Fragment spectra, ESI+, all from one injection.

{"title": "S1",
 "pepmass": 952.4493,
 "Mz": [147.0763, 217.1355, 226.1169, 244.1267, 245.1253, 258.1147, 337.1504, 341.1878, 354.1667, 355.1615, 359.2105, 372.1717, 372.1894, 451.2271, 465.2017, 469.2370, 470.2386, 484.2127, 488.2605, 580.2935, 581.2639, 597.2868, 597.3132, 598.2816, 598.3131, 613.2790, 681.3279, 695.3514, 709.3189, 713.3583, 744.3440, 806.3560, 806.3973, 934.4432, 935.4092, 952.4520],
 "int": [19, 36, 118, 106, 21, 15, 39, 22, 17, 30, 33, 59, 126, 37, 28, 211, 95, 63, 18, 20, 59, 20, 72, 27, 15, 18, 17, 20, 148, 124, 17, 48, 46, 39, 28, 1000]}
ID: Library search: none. No formula scored well. Precursor loses H2O to 934.4432, C6H10O4 to 806.3973. Fragments with one fitting formula: 147.0763 C5H11N2O3+. Retention 10.6 min.

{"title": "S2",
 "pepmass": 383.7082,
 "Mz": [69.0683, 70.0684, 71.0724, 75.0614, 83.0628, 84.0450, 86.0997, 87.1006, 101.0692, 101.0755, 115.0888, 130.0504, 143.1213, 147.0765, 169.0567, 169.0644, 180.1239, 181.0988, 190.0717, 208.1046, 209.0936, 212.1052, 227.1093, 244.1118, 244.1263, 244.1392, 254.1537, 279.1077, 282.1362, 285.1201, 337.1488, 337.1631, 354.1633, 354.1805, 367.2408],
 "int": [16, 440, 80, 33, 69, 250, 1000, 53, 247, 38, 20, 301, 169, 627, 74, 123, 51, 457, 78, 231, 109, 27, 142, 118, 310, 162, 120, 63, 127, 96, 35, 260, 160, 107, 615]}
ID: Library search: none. No formula scored well. Fragments with one fitting formula: 130.0504 C5H8NO3+, 84.0450 C4H6NO+. Commonly read as 84.0450 (glutamate or glutamine fragment), though other structures fit. Retention 10.4 min.

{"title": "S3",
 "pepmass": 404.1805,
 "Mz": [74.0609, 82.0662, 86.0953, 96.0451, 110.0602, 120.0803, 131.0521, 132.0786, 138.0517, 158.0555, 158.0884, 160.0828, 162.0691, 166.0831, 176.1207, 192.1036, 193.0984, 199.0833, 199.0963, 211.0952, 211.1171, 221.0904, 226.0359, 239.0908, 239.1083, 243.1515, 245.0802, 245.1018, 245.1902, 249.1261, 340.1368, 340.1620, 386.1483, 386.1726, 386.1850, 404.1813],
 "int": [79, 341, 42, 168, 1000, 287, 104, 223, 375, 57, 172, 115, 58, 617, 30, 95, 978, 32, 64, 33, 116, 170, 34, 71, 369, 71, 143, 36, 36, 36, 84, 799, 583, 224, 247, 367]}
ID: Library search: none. Formula candidates: C20H26N3O6+ (86% of fragment height). The first would be C20H25N3O6 as [M+H]+. If C20H26N3O6+: main product ions: 386.1726 C20H24N3O5+, 245.0802 C14H13O4+, 239.1083 C16H15O2+, 239.0908 C12H15O5+, 211.1171 C8H19O6+, 199.0963 C10H15O4+, 193.0984 C10H13N2O2+, 192.1036 C11H14NO2+, 166.0831 C4H12N3O4+, 158.0555 C5H8N3O3+, 120.0803 C8H10N+, 110.0602 C6H8NO+, 96.0451 C5H6NO+, 86.0953 C5H12N+, 82.0662 C5H8N+, 74.0609 C3H8NO+. Precursor loses H2O to 386.1726. Retention 10.5 min.

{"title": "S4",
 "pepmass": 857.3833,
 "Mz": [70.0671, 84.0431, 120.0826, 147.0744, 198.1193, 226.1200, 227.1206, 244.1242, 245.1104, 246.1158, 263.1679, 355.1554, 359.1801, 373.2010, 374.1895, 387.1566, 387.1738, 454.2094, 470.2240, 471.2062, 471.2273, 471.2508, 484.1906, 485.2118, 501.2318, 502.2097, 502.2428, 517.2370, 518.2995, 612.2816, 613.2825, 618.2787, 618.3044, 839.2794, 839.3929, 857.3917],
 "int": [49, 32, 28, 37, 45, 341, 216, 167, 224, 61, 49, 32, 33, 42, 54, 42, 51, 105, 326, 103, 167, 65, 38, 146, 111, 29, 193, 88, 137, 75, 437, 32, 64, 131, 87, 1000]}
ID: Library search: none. No formula scored well. Retention 10.6 min.

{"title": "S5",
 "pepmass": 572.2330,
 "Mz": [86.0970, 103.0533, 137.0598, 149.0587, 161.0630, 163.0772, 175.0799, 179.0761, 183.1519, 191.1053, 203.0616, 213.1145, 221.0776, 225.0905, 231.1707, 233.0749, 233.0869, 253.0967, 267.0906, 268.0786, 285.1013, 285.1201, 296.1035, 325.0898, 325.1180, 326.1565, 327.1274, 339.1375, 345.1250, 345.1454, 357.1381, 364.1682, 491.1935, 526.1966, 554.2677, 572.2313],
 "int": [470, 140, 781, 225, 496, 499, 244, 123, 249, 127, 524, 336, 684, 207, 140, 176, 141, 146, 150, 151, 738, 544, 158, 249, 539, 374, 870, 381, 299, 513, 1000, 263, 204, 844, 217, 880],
 "ion": ["", "C8H7+", "C8H9O2+", "C9H9O2+", "", "", "", "", "", "", "", "C14H15NO+•", "", "C15H13O2+", "", "", "", "C12H15NO5+•", "C16H13NO3+•", "", "C16H15NO4+•", "C10H21O9+", "C18H16O4+•", "C15H17O8+", "C15H19NO7+•", "", "C12H23O10+", "", "", "", "C13H25O11+", "C23H24O4+•", "C25H31O10+", "", "", "C26H38NO13+ (precursor)"]}
ID: Tentative composition C26H38NO13+. (p = 0.80). Retention 10.4 min.

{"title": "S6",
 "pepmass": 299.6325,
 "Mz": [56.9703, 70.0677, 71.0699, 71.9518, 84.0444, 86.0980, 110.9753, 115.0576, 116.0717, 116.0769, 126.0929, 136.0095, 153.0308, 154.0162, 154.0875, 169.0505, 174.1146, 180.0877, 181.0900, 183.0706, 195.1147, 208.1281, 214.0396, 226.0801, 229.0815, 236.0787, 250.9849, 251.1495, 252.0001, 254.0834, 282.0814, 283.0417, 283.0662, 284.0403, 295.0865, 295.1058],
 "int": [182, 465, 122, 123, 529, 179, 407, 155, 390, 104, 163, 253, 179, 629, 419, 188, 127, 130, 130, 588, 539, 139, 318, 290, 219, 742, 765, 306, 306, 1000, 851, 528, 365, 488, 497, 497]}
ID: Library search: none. No formula scored well. Fragments with one fitting formula: 84.0444 C4H6NO+. Commonly read as 84.0444 (glutamate or glutamine fragment), though other structures fit. Retention 10.6 min.

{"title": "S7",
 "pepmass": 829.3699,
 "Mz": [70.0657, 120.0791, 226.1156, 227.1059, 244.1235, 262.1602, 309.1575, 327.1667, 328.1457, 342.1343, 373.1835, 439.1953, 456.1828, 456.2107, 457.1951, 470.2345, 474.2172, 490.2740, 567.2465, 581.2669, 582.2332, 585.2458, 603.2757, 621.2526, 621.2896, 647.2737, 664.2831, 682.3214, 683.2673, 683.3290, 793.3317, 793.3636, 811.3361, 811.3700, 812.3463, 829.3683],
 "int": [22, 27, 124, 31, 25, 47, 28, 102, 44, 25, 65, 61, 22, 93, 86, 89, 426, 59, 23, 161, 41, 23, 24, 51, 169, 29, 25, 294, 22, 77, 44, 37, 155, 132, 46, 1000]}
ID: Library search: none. No formula scored well. Precursor loses NH3 to 812.3463. Fragments with one fitting formula: 70.0657 C4H8N+. Retention 10.6 min.

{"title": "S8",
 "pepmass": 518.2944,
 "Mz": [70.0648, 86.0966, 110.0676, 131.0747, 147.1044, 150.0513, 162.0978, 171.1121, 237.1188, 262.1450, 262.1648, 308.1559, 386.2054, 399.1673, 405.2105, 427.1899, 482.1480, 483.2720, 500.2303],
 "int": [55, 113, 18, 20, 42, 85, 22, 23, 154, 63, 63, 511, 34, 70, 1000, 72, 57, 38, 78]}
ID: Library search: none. No formula scored well. Fragments with one fitting formula: 86.0966 C5H12N+, 70.0648 C4H8N+. Retention 10.4 min.

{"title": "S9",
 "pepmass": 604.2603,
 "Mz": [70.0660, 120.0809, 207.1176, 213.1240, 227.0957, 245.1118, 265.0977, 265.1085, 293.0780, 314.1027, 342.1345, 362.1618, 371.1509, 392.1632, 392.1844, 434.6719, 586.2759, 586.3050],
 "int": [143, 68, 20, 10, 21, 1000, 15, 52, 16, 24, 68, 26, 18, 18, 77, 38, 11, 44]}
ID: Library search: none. No formula scored well. Fragments with one fitting formula: 120.0809 C8H10N+, 70.0660 C4H8N+. Retention 10.6 min.

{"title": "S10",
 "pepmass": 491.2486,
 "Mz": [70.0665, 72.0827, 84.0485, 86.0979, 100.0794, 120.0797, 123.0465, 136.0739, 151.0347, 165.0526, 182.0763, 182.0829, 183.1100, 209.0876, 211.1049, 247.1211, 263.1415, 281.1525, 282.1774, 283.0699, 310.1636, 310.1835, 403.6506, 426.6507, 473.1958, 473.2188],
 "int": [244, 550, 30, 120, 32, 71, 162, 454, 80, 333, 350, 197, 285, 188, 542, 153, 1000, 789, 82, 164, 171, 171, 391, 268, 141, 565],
 "ion": ["", "", "", "", "", "C8H10N+", "", "", "C3H7N2O5+", "C7H7N3O2+•", "C4H12N3O5+", "C12H10N2+•", "C4H15N4O4+", "C5H13N4O5+", "C5H15N4O5+", "", "", "", "", "C12H13NO7+•", "", "", "", "", "", "C24H31N3O7+•"]}
ID: Tentative composition C24H35N4O7+. (p = 0.59). Retention 10.5 min.
Structure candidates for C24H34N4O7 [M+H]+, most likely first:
CCC(C)C(NC(=O)C(N)CC(=O)O)C(=O)N1CCCC1C(=O)NC(Cc1ccccc1)C(=O)O 0.13
not listed 0.87

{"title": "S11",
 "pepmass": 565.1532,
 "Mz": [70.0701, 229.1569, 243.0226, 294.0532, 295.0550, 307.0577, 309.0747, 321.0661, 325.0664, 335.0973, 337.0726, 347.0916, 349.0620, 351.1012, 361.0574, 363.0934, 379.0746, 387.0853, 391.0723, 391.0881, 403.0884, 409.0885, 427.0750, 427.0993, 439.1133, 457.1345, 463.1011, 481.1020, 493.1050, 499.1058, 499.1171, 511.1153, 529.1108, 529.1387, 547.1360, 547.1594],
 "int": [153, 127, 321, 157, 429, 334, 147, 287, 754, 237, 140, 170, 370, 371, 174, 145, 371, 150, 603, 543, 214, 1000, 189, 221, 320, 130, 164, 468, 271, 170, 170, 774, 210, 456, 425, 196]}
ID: Likely formula C26H28O14 ([M+H]+, ion C26H29O14+). Retention 10.6 min.

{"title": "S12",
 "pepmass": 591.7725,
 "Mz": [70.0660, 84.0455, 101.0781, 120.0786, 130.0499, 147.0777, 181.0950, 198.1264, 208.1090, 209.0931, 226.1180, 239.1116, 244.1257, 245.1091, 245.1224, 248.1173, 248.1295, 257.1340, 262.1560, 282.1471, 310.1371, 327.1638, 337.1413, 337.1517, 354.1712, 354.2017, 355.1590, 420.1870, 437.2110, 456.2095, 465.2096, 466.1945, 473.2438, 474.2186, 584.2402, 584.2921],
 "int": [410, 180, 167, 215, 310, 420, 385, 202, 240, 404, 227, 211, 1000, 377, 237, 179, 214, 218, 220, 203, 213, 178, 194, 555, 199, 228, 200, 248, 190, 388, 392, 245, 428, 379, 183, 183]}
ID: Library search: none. No formula scored well. Fragments with one fitting formula: 130.0499 C5H8NO3+, 84.0455 C4H6NO+, 70.0660 C4H8N+. Commonly read as 84.0455 (glutamate or glutamine fragment), 70.0660 (proline immonium), though other structures fit. Retention 10.6 min.

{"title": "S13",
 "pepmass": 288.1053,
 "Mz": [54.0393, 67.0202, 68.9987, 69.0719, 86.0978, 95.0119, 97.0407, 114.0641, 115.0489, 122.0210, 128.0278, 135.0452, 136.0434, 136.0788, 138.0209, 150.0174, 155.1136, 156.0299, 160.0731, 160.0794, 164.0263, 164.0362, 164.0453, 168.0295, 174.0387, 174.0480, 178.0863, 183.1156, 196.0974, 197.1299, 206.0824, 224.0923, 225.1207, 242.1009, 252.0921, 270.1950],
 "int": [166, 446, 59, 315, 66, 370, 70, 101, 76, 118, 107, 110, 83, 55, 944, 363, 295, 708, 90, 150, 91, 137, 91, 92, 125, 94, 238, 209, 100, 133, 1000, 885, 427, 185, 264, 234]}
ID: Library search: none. No formula scored well. Precursor loses CH2O2 to 242.1009. Retention 10.7 min.

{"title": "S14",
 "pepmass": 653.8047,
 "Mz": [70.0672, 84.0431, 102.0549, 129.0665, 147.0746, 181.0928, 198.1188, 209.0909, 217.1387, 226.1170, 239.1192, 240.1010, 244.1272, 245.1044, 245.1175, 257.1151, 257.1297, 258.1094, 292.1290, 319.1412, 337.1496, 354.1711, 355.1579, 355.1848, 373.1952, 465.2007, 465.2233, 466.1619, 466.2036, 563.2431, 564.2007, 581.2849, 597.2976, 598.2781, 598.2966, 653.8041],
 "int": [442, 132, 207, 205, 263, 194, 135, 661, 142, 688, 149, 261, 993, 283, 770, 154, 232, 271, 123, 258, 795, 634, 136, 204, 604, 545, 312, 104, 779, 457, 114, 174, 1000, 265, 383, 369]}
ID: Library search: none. No formula scored well. Fragments with one fitting formula: 102.0549 C4H8NO2+. Retention 10.6 min.

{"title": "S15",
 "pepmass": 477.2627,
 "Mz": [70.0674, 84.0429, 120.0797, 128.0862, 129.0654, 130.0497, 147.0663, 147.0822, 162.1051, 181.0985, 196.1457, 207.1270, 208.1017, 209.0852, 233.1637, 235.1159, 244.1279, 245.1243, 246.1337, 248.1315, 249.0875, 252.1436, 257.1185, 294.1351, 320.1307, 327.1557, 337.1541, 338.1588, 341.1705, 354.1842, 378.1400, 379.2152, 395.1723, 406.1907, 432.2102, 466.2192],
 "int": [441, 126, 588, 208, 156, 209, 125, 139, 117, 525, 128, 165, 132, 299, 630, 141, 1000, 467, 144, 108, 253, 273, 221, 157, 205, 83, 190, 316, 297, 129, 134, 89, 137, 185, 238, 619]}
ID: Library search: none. No formula scored well. Fragments with one fitting formula: 130.0497 C5H8NO3+. Retention 10.5 min.

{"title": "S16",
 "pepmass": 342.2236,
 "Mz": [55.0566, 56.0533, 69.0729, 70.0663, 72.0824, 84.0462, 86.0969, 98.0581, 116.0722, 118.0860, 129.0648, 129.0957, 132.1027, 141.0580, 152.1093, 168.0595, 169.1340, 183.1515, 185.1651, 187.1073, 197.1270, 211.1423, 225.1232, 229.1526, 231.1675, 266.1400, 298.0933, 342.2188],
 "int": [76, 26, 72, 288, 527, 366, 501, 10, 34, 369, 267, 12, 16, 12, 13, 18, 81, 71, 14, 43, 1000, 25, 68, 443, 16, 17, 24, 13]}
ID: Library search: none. No formula scored well. Fragments with one fitting formula: 118.0860 C5H12NO2+, 86.0969 C5H12N+, 70.0663 C4H8N+. Commonly read as 86.0969 (leucine or isoleucine immonium), 70.0663 (proline immonium), though other structures fit. Retention 10.4 min.

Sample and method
Source given for the study: vinegar
Acquired on: Agilent 5977B,  TripleTOF5600
This injection: material: commercial vinegar
Data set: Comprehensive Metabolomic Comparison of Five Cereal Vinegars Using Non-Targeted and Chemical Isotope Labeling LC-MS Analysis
